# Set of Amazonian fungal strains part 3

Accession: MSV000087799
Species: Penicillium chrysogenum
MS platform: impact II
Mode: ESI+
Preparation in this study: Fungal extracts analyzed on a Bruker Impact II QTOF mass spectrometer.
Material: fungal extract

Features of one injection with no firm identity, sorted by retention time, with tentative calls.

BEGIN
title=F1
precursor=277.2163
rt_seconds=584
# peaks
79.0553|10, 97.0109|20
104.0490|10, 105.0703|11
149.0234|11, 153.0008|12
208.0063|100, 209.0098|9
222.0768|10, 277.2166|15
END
Fragments with one fitting formula: 105.0703 C8H9+, 79.0553 C6H7+.

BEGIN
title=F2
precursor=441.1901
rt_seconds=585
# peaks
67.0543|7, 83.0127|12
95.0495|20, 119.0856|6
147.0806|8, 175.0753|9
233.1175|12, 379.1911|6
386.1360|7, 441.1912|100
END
Tentative formulas, best first: C25H29O7+ (100% of fragment height); C26H25N4O3+ (100% of fragment height). Top candidate: [M+H]+ of C25H28O7. Under C25H29O7+: assigned ions: 379.1911 C24H27O4+, 233.1175 C14H17O3+, 175.0753 C11H11O2+, 147.0806 C10H11O+, 119.0856 C9H11+, 95.0495 C6H7O+, 83.0127 C4H3O2+, 67.0543 C5H7+.

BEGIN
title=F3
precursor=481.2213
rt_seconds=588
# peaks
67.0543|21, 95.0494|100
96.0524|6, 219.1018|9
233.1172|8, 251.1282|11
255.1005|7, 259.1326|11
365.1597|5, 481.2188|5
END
Tentative formulas, best first: C28H33O7+ (81% of fragment height). Under C28H33O7+: assigned ions: 365.1597 C19H25O7+, 259.1326 C16H19O3+, 255.1005 C16H15O3+, 251.1282 C14H19O4+, 233.1172 C14H17O3+, 219.1018 C13H15O3+, 95.0494 C6H7O+, 67.0543 C5H7+.

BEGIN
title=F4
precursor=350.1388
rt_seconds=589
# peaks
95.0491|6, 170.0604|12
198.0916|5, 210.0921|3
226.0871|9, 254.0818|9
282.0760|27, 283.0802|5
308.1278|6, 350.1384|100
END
Tentative formulas, best first: C21H20NO4+ (95% of fragment height); C18H21FNO5+ (88% of fragment height).

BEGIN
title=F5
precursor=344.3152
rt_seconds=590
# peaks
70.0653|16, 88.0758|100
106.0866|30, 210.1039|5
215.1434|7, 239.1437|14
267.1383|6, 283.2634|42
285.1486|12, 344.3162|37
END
Ion C20H42NO3+, likely [M+H]+ of C20H41NO3; structure open. A better scan would help confirm this.
Assigned peaks: m/z 70.0653 C4H8N+ | m/z 88.0758 C4H10NO+ | m/z 106.0866 C4H12NO2+ | m/z 283.2634 C18H35O2+ | m/z 344.3162 C20H42NO3+ precursor
Candidates for C20H41NO3 [M+H]+, with the chance of each: N,N-bis(2-hydroxyethyl)hexadecanamide, CCCCCCCCCCCCCCCC(=O)N(CCO)CCO: 0.39 | not listed: 0.61

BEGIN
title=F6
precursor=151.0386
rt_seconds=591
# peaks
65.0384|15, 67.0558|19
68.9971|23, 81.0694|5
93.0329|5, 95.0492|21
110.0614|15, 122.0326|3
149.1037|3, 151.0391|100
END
Ion C8H7O3+, likely [M+H]+ of C8H6O3; structure open.
Assigned peaks: m/z 65.0384 C5H5+ | m/z 68.9971 C3HO2+ | m/z 93.0329 C6H5O+ | m/z 95.0492 C6H7O+ | m/z 151.0391 C8H7O3+ precursor
Candidates for C8H6O3 [M+H]+, with the chance of each: 5H-pyrano[4,3-b]pyran-2-one, O=c1ccc2c(o1)C=COC2: 0.12 | 3-(3-oxoprop-1-enyl)furan-2-carbaldehyde, O=CC=Cc1ccoc1C=O: 0.08 | 2-oxo-2-(6-oxocyclohexa-2,4-dien-1-yl)acetaldehyde, O=CC(=O)C1C=CC=CC1=O: 0.07 | not listed: 0.73

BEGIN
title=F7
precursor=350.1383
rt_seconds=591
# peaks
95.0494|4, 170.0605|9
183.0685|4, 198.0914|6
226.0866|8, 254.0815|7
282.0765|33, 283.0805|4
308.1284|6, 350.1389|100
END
Tentative formulas, best first: C21H20NO4+ (95% of fragment height). Under C21H20NO4+: assigned ions: 308.1284 C19H18NO3+, 282.0765 C16H12NO4+, 254.0815 C15H12NO3+, 226.0866 C14H12NO2+, 198.0914 C13H12NO+, 170.0605 C11H8NO+, 95.0494 C6H7O+. Mass differences fit C2H2O to 308.1284, C5H8 to 282.0765.

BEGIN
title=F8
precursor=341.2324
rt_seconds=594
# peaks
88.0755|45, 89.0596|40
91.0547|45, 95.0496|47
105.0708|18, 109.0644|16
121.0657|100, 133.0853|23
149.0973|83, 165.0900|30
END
Fragments with one fitting formula: 121.0657 C8H9O+, 105.0708 C8H9+, 95.0496 C6H7O+, 91.0547 C7H7+, 89.0596 C4H9O2+, 88.0755 C4H10NO+.

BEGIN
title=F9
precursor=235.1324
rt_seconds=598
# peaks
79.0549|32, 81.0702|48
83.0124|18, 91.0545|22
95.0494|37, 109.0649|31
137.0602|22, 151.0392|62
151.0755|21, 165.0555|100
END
Ion C14H19O3+, likely [M+H]+ of C14H18O3; structure open.
Assigned peaks: m/z 79.0549 C6H7+ | m/z 81.0702 C6H9+ | m/z 83.0124 C4H3O2+ | m/z 91.0545 C7H7+ | m/z 95.0494 C6H7O+ | m/z 109.0649 C7H9O+ | m/z 137.0602 C8H9O2+ | m/z 151.0392 C8H7O3+ | m/z 151.0755 C9H11O2+ | m/z 165.0555 C9H9O3+

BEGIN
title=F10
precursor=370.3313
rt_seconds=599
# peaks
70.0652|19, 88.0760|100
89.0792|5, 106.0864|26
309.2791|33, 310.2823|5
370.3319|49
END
Probably FA 18:1 amide of diethanolamine, C22H43NO3, as [M+H]+.
Assigned peaks: m/z 70.0652 C4H8N+ | m/z 88.0760 C4H10NO+ | m/z 106.0864 C4H12NO2+ | m/z 309.2791 C20H37O2+ | m/z 370.3319 C22H44NO3+ precursor

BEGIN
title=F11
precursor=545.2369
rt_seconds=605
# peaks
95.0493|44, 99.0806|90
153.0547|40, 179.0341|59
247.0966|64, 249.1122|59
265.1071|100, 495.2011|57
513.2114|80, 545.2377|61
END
Ion C29H37O10+, likely [M+H]+ of C29H36O10; structure open.
Assigned peaks: m/z 95.0493 C6H7O+ | m/z 99.0806 C6H11O+ | m/z 153.0547 C8H9O3+ | m/z 179.0341 C9H7O4+ | m/z 247.0966 C14H15O4+ | m/z 249.1122 C14H17O4+ | m/z 265.1071 C14H17O5+ | m/z 495.2011 C28H31O8+ | m/z 513.2114 C28H33O9+ | m/z 545.2377 C29H37O10+ precursor

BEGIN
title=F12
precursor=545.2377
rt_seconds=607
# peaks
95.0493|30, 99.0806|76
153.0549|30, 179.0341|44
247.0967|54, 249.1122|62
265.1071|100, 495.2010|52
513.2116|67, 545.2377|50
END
Ion C29H37O10+, likely [M+H]+ of C29H36O10; structure open.
Assigned peaks: m/z 95.0493 C6H7O+ | m/z 99.0806 C6H11O+ | m/z 153.0549 C8H9O3+ | m/z 179.0341 C9H7O4+ | m/z 247.0967 C14H15O4+ | m/z 249.1122 C14H17O4+ | m/z 265.1071 C14H17O5+ | m/z 495.2010 C28H31O8+ | m/z 513.2116 C28H33O9+ | m/z 545.2377 C29H37O10+ precursor

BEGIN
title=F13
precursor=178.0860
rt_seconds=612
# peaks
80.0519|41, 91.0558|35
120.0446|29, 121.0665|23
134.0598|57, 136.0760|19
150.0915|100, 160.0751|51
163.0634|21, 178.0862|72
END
Ion C10H12NO2+, likely [M+H]+ of C10H11NO2; structure open.
Assigned peaks: m/z 120.0446 C7H6NO+ | m/z 134.0598 C8H8NO+ | m/z 136.0760 C8H10NO+ | m/z 150.0915 C9H12NO+ | m/z 160.0751 C10H10NO+ | m/z 163.0634 C9H9NO2+• | m/z 178.0862 C10H12NO2+ precursor
Candidates for C10H11NO2 [M+H]+, with the chance of each: Tuberin, COc1ccc(C=CNC=O)cc1: 0.09 | CC1(O)CCc2c(C=O)cncc21: 0.06 | not listed: 0.85

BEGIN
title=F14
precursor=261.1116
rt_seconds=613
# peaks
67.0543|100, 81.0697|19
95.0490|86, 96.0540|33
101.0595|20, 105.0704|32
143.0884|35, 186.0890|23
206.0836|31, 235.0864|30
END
Fragments with one fitting formula: 105.0704 C8H9+, 81.0697 C6H9+, 67.0543 C5H7+.

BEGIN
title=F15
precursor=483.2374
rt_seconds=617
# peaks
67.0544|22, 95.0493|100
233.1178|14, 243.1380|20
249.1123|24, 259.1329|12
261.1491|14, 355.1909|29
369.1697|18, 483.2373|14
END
Ion C28H35O7+, likely [M+H]+ of C28H34O7; structure open.
Assigned peaks: m/z 67.0544 C5H7+ | m/z 95.0493 C6H7O+ | m/z 233.1178 C14H17O3+ | m/z 243.1380 C16H19O2+ | m/z 249.1123 C14H17O4+ | m/z 259.1329 C16H19O3+ | m/z 261.1491 C16H21O3+ | m/z 355.1909 C22H27O4+ | m/z 369.1697 C22H25O5+ | m/z 483.2373 C28H35O7+ precursor
